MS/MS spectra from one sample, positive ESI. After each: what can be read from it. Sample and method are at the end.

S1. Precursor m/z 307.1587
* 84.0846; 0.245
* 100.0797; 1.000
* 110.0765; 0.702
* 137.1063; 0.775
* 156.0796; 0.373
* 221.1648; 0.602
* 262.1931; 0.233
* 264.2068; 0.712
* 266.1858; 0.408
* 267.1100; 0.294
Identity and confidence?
No confident formula. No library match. Eluted at 147 s.

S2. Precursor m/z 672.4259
* 86.0999; 0.183
* 147.1157; 0.205
* 185.1302; 0.509 C9H17N2O2+
* 229.1193; 0.143
* 258.1400; 0.136 C6H20N5O6+
* 276.1533; 0.325
* 298.2119; 0.458 C15H28N3O3+
* 375.2234; 0.337
* 397.2773; 0.138
* 672.4250; 1.000 precursor
Identity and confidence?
Ion formula probably C31H58N7O9+. Eluted at 178 s.

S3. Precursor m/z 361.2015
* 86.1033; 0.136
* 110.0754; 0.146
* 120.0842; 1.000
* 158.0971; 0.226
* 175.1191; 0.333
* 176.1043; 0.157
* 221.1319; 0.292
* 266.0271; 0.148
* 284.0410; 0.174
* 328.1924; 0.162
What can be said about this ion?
Small ions: 158.0971 C11H12N+. No confident formula. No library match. Eluted at 191 s.

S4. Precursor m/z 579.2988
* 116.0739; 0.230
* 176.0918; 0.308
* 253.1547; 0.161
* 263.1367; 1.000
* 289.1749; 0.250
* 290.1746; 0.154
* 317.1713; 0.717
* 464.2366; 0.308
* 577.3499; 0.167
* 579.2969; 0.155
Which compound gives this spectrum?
No confident formula. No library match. Eluted at 222 s.

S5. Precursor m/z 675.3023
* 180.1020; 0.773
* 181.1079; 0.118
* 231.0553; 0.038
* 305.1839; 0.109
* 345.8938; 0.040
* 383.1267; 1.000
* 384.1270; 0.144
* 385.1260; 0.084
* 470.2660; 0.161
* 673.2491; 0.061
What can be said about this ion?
Formula candidates: C37H47N4O4S2+ (93% of fragment height). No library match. Eluted at 270 s.

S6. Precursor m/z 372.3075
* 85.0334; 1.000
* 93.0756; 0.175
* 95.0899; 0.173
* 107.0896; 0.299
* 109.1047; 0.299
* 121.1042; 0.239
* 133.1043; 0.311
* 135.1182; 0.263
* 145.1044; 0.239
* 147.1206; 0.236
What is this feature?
Ion formula probably C21H42NO4+. Some main peaks are unassigned, so the spectrum may be mixed. Eluted at 403 s.

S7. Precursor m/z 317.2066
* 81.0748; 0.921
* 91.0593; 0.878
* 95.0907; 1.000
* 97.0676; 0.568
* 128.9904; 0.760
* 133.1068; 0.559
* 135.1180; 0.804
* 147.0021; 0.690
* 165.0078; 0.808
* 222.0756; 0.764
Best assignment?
Small ions: 135.1180 C10H15+. No confident formula. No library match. Eluted at 414 s.

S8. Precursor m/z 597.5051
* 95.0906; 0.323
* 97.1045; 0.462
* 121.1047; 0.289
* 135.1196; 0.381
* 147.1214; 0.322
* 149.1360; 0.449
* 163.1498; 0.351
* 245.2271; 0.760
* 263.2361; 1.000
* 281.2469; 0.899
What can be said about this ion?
Ion formula probably C36H69O6+. Another ion of the same compound would help confirm this. Some main peaks are unassigned, so the spectrum may be mixed. Eluted at 415 s.

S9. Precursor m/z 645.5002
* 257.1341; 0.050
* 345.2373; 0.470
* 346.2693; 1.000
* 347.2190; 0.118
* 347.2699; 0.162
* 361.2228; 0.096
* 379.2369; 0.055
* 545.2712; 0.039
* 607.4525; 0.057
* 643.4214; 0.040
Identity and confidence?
Formula candidates: C35H69N2O8+ (72% of fragment height). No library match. Eluted at 447 s.

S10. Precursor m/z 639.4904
* 89.0675; 0.048
* 133.0850; 0.052
* 165.1553; 0.039
* 283.2608; 0.045
* 323.1484; 0.071 C17H23O6+
* 325.2094; 1.000
* 326.2151; 0.117
* 337.2714; 0.059 C16H37N2O5+
* 542.2502; 0.123
* 543.2651; 0.054
Which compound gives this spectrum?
Ion formula probably C36H67N2O7+. Eluted at 507 s.

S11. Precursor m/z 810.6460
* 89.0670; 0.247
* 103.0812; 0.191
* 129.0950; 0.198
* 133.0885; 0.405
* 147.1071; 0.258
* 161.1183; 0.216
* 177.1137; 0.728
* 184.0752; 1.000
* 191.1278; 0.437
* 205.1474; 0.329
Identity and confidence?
No confident formula. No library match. Eluted at 547 s.

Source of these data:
Source: Mus musculus
Instrument: maXis 4G
Material: feces
Extract: methanol-water (7:3)
Treatment: vehicle
Time: time point 2
Dataset: Bile acids gavage experiment
